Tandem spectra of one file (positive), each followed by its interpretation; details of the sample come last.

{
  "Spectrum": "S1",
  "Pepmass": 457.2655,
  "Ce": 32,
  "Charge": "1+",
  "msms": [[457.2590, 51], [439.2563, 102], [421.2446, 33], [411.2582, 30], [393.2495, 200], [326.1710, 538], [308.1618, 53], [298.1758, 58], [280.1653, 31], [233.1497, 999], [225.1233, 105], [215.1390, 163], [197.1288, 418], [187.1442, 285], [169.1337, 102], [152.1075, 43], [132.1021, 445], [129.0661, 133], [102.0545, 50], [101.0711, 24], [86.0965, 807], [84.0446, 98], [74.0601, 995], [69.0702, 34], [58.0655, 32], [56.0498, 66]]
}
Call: Likely formula C21H36N4O7 ([M+H]+, ion C21H37N4O7+). Eluted at 9.6 min.
Peak formulas, by exact mass: 56.0498: C3H6N+ | 74.0601: C3H8NO+ | 84.0446: C4H6NO+ | 86.0965: C5H12N+ | 102.0545: C4H8NO2+ | 129.0661: C5H9N2O2+ | 132.1021: C6H14NO2+ | 152.1075: C9H14NO+ | 169.1337: C9H17N2O+ | 187.1442: C9H19N2O2+ | 197.1288: C10H17N2O2+ | 215.1390: C10H19N2O3+ | 225.1233: C11H17N2O3+ | 233.1497: C10H21N2O4+ | 298.1758: C14H24N3O4+ | 326.1710: C15H24N3O5+ | 393.2495: C20H33N4O4+ | 439.2563: C21H35N4O6+

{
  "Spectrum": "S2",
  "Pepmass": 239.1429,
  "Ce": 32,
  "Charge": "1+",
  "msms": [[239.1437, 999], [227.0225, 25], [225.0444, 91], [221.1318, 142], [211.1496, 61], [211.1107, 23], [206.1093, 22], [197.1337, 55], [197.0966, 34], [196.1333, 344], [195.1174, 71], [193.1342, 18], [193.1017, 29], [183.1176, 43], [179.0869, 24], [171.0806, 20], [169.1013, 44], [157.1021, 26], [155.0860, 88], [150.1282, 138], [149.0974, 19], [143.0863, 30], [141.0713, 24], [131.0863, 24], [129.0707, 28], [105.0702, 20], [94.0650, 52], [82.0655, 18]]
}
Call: Ion formula C17H19O+; adduct and structure open. A better scan would help confirm this. Eluted at 9.6 min.

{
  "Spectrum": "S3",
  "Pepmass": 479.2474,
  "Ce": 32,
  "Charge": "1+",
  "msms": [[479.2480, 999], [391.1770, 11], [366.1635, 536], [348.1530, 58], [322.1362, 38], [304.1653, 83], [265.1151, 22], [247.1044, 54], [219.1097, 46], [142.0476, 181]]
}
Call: Likely formula C21H36N4O7 ([M+Na]+, ion C21H36N4NaO7+). Another ion of the same compound would help confirm this. Eluted at 9.6 min.
Peak formulas, by exact mass: 142.0476: C4H9NNaO3+ | 247.1044: C8H15N4O5+ | 265.1151: C8H17N4O6+ | 304.1653: C16H22N3O3+ | 348.1530: C15H23N3NaO5+ | 366.1635: C15H25N3NaO6+ | 479.2480: precursor

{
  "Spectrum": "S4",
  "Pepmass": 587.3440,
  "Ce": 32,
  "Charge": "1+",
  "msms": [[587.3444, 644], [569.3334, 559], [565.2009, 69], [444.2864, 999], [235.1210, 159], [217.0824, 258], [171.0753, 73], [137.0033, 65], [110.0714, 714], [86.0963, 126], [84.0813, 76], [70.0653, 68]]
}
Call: Mass differences fit H2O to 569.3334. Formula candidates: C31H47N4O7+, score 0.51. The first would be C31H46N4O7 as [M+H]+. Assuming C31H47N4O7+: main product ions: 569.3334 C31H45N4O6+, 444.2864 C25H38N3O4+, 217.0824 C8H13N2O5+, 110.0714 C5H8N3+, 86.0963 C5H12N+, 84.0813 C5H10N+, 70.0653 C4H8N+. Eluted at 9.5 min.

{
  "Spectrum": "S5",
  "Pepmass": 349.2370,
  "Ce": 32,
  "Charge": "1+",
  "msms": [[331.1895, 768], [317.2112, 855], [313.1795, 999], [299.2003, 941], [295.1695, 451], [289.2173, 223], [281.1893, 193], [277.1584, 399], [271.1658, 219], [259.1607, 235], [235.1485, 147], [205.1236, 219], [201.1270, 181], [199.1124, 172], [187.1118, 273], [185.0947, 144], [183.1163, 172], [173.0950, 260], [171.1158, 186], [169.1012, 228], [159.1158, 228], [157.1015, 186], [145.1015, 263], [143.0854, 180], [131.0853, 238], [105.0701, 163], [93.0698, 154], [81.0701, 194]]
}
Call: Ion formula C21H33O4+; adduct and structure open. A better scan would help confirm this. Eluted at 9.6 min.
Peak formulas, by exact mass: 81.0701: C6H9+ | 93.0698: C7H9+ | 105.0701: C8H9+ | 131.0853: C10H11+ | 143.0854: C11H11+ | 145.1015: C11H13+ | 157.1015: C12H13+ | 169.1012: C13H13+ | 183.1163: C14H15+ | 187.1118: C13H15O+ | 201.1270: C14H17O+ | 235.1485: C18H19+ | 281.1893: C20H25O+ | 289.2173: C19H29O2+ | 299.2003: C20H27O2+ | 317.2112: C20H29O3+

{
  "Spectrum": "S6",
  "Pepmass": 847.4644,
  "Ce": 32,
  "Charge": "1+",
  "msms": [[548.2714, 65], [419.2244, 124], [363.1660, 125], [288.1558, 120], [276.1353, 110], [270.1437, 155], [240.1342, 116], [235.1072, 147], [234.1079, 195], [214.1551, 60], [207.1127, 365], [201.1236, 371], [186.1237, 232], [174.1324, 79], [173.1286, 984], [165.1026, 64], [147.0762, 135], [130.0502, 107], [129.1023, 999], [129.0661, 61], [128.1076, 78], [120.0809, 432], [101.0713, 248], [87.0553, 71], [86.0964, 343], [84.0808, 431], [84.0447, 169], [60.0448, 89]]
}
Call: By mass alone: 173.1286 C8H17N2O2+, 165.1026 C9H13N2O+, 147.0762 C5H11N2O3+, 130.0502 C5H8NO3+, 129.1023 C6H13N2O+, 129.0661 C5H9N2O2+, 128.1076 C7H14NO+, 120.0809 C8H10N+, 101.0713 C4H9N2O+, 87.0553 C3H7N2O+, 86.0964 C5H12N+, 84.0808 C5H10N+, 84.0447 C4H6NO+, 60.0448 C2H6NO+. Commonly read as 120.0809 (phenylalanine immonium), 86.0964 (leucine or isoleucine immonium), 84.0808 (lysine or pipecolate immonium), though other structures fit. Eluted at 9.4 min.

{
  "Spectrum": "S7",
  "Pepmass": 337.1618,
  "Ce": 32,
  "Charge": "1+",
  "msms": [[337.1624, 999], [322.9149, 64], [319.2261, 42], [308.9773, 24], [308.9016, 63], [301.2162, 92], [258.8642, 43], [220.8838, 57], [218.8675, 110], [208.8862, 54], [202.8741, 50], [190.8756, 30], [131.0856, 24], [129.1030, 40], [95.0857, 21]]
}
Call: By mass alone: 131.0856 C10H11+, 129.1030 C6H13N2O+, 95.0857 C7H11+. The spectrum may be mixed. Eluted at 9.4 min.

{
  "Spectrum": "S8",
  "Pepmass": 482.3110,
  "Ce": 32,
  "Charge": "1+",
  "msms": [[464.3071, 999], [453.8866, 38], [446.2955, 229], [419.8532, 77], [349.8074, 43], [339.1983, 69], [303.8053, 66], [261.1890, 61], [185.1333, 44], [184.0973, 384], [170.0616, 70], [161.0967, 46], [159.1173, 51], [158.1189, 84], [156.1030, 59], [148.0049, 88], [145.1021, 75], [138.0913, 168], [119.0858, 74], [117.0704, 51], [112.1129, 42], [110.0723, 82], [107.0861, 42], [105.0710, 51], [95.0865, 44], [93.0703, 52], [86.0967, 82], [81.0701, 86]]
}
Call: Tentative composition C26H44NO7+. Another ion of the same compound would help confirm this. Eluted at 9.4 min.

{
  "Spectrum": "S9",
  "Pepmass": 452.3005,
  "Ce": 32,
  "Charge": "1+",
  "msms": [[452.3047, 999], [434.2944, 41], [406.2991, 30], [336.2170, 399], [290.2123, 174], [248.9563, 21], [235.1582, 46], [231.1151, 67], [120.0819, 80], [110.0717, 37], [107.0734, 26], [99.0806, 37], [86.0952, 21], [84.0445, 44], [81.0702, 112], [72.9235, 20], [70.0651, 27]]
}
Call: By mass alone: 110.0717 C5H8N3+, 99.0806 C6H11O+, 84.0445 C4H6NO+, 81.0702 C6H9+, 70.0651 C4H8N+. Eluted at 9.4 min.

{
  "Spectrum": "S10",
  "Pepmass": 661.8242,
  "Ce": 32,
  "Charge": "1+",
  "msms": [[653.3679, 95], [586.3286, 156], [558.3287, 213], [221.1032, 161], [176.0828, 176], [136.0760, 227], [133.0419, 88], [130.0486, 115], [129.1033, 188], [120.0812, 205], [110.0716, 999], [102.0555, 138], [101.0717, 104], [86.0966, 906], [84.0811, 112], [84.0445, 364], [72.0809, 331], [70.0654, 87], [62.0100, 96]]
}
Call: By mass alone: 136.0760 C8H10NO+, 120.0812 C8H10N+, 110.0716 C5H8N3+, 102.0555 C4H8NO2+, 86.0966 C5H12N+, 84.0811 C5H10N+, 84.0445 C4H6NO+, 72.0809 C4H10N+, 70.0654 C4H8N+. Commonly read as 136.0760 (tyrosine immonium), 120.0812 (phenylalanine immonium), 110.0716 (histidine immonium), though other structures fit. The spectrum may be mixed. Eluted at 9.5 min.

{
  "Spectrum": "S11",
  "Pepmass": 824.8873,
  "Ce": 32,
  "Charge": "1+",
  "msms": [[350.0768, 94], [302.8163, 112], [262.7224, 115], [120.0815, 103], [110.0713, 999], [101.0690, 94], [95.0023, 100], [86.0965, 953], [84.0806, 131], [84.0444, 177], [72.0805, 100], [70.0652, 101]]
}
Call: By mass alone: 120.0815 C8H10N+, 110.0713 C5H8N3+, 86.0965 C5H12N+, 84.0806 C5H10N+, 84.0444 C4H6NO+, 72.0805 C4H10N+, 70.0652 C4H8N+. Commonly read as 110.0713 (histidine immonium), 86.0965 (leucine or isoleucine immonium), 84.0444 (glutamate or glutamine fragment), though other structures fit. Eluted at 9.5 min.

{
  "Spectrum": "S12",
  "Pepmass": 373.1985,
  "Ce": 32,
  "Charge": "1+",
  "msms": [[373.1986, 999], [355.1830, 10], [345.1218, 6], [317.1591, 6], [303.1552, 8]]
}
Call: Tentative composition C20H30NaO5+. Eluted at 9.3 min.

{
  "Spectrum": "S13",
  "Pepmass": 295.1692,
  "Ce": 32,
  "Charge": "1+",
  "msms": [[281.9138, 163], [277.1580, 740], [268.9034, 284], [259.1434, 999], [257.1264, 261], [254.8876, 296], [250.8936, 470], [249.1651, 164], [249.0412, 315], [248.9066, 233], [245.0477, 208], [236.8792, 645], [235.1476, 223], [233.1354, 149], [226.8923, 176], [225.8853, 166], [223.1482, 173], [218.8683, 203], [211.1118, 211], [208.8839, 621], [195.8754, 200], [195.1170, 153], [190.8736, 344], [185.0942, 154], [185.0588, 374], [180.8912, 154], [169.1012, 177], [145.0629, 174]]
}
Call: Mass differences fit H2O to 277.1580. By mass alone: 169.1012 C13H13+. The spectrum may be mixed. Eluted at 9.3 min.

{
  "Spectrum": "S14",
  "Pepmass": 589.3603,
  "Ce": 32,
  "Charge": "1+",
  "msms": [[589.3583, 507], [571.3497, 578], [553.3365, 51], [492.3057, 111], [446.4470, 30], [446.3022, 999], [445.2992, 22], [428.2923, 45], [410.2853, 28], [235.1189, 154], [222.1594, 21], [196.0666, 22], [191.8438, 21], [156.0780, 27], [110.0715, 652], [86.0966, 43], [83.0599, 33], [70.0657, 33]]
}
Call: Mass differences fit H2O to 571.3497. By mass alone: 110.0715 C5H8N3+. Commonly read as 110.0715 (histidine immonium), though other structures fit. Formula candidates: C31H49N4O7+, score 0.24. Eluted at 9.5 min.

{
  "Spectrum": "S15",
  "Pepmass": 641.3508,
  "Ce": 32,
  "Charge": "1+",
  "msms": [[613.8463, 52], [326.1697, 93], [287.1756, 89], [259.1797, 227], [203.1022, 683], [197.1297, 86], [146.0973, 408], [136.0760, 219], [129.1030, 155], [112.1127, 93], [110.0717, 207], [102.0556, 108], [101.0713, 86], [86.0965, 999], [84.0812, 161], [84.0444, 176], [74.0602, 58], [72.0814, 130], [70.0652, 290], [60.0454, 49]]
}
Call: By mass alone: 136.0760 C8H10NO+, 112.1127 C7H14N+, 110.0717 C5H8N3+, 102.0556 C4H8NO2+, 101.0713 C4H9N2O+, 86.0965 C5H12N+, 84.0812 C5H10N+, 84.0444 C4H6NO+, 74.0602 C3H8NO+, 72.0814 C4H10N+, 70.0652 C4H8N+. Commonly read as 136.0760 (tyrosine immonium), 110.0717 (histidine immonium), 86.0965 (leucine or isoleucine immonium), though other structures fit. The spectrum may be mixed. Eluted at 9.5 min.

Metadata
Species: Homo sapiens
Acquired on: Thermo Q Exactive HF-X Orbitrap
Preparation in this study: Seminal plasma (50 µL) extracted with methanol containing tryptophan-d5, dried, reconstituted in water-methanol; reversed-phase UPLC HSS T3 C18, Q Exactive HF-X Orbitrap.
Sample: birth outcome: Live birth; clinical group: normal semen quality; material: seminal plasma; chromatography: Reversed phase; Acquity UPLC HSS T3 C18 (100 x 2.1mm, 1.8um); seminal quality: NSQ
Data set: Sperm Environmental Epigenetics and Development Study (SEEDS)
